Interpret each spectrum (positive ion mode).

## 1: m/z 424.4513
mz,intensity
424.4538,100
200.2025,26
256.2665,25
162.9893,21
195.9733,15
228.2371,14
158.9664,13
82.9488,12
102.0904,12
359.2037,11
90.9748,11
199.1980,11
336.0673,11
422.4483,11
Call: Best ion formula, uncertain: C28H58NO+. Some main peaks are unassigned, so the spectrum may be mixed. Retention 738 s.

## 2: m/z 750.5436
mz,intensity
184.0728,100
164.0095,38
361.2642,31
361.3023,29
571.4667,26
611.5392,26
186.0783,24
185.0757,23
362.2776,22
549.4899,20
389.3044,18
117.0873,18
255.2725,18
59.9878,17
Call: Best ion formula, uncertain: C43H77NO7P+. Confidence 0.74. Retention 572 s.
Assigned peaks: 164.0095 = C4H7NO4P+; 389.3044 = C25H41O3+; 549.4899 = C35H65O4+; 611.5392 = C41H71O3+ loss of C2H6NO4P

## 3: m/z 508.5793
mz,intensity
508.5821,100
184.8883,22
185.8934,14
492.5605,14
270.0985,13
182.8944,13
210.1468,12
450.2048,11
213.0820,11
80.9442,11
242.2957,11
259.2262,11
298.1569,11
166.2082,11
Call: Best ion formula, uncertain: C35H74N+. This scan alone may not settle the call. Some main peaks are unassigned, so the spectrum may be mixed. Retention 603 s.

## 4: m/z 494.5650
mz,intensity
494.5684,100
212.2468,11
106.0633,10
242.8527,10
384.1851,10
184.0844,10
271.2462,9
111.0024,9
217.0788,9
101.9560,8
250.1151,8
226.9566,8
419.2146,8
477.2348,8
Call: Best ion formula, uncertain: C34H72N+. This scan alone may not settle the call. Retention 555 s.

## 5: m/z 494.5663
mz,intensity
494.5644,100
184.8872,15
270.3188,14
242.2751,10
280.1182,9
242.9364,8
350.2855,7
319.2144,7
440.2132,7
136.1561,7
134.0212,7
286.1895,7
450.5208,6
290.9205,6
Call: Best ion formula, uncertain: C34H72N+. This scan alone may not settle the call. Retention 550 s.

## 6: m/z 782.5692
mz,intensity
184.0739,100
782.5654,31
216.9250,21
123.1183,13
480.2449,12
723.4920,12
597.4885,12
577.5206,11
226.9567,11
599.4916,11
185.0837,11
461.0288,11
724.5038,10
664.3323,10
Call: Probably PC 36:4, C44H80NO8P, as [M+H]+. Confidence 0.74. Retention 713 s.
Assigned peaks: 577.5206 = C37H69O4+; 723.4920 = C41H72O8P+ loss of C3H9N; 724.5038 = C41H73O8P+•; 782.5654 = C44H81NO8P+ precursor

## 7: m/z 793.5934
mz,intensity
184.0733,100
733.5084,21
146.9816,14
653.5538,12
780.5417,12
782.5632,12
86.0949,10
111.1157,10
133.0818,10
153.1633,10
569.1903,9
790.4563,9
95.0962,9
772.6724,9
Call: No annotation. Retention 628 s.

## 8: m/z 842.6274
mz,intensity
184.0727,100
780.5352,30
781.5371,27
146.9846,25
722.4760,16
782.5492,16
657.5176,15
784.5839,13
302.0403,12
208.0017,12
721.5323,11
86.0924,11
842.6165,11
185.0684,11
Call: Tentatively the lipid PS 41:1 (C47H90NO10P, [M+H-H2O]+). Confidence 0.57. Retention 546 s.
Assigned peaks: 146.9846 = C4H4O4P+; 302.0403 = C11H13NO7P+; 782.5492 = C44H79O9P+•; 784.5839 = C44H83NO8P+ loss of C3H6O

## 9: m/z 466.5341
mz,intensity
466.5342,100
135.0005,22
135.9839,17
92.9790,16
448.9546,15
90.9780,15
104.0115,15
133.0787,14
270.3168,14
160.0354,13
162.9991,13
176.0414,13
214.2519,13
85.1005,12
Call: Best ion formula, uncertain: C32H68N+. Some main peaks are unassigned, so the spectrum may be mixed. Retention 734 s.

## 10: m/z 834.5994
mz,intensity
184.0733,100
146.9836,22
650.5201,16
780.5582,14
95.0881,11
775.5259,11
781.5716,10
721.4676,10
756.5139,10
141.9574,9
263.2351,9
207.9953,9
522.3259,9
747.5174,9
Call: Probably PC 40:6, C48H84NO8P, as [M+H]+. Confidence 0.74. Retention 544 s.
Assigned peaks: 146.9836 = C4H4O4P+; 263.2351 = C18H31O+; 775.5259 = C45H76O8P+ loss of C3H9N; 780.5582 = C44H79NO8P+ loss of C4H6; 781.5716 = C45H82O8P+ loss of C3H3N

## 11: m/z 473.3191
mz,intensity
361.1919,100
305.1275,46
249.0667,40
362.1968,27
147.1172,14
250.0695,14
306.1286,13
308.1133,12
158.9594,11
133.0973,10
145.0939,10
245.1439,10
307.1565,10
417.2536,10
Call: Likely formula C29H45O3P ([M+H]+, ion C29H46O3P+). Class: Benzene and substituted derivatives. This scan alone may not settle the call. Confidence 0.84. Retention 581 s.
Assigned peaks: 147.1172 = C11H15+; 249.0667 = C13H14O3P+; 361.1919 = C21H30O3P+ loss of C8H16; 417.2536 = C25H38O3P+ loss of C4H8
Ranked candidates for C29H45O3P [M+H]+: CC(C)(C)c1ccc(OP(C)(=O)Oc2ccc(C(C)(C)C)cc2C(C)(C)C)c(C(C)(C)C)c1 0.20; bis(2,4-ditert-butylphenyl) methyl phosphite, COP(Oc1ccc(C(C)(C)C)cc1C(C)(C)C)Oc1ccc(C(C)(C)C)cc1C(C)(C)C 0.11; Cc1cc(C(C)(C)C)c(OP(O)Oc2ccc(C(C)(C)C)cc2C(C)(C)C)c(C(C)(C)C)c1 0.09; other 0.60

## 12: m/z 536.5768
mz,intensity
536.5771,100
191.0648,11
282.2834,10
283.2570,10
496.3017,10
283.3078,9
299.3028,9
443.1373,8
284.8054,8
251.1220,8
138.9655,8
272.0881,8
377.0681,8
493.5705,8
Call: Best ion formula, uncertain: C36H74NO+. This scan alone may not settle the call. Retention 588 s.

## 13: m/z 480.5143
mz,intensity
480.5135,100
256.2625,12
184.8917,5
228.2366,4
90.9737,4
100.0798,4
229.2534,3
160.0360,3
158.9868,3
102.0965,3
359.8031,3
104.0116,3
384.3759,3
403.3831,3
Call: Best ion formula, uncertain: C32H66NO+. Retention 706 s.

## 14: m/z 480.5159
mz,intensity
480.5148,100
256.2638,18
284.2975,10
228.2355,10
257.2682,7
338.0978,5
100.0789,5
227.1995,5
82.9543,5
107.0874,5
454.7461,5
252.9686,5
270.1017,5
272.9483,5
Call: Best ion formula, uncertain: C32H66NO+. This scan alone may not settle the call. Retention 705 s.

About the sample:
Acquired on: maXis
Study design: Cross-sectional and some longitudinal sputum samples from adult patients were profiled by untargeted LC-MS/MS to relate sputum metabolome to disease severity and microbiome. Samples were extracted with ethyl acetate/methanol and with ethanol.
Method: C18 reversed-phase, positive ESI, maXis qTOF
Run type: blank
Study: Cross Sectional CF Sputum Samples
Tags: cystic fibrosis, sputum
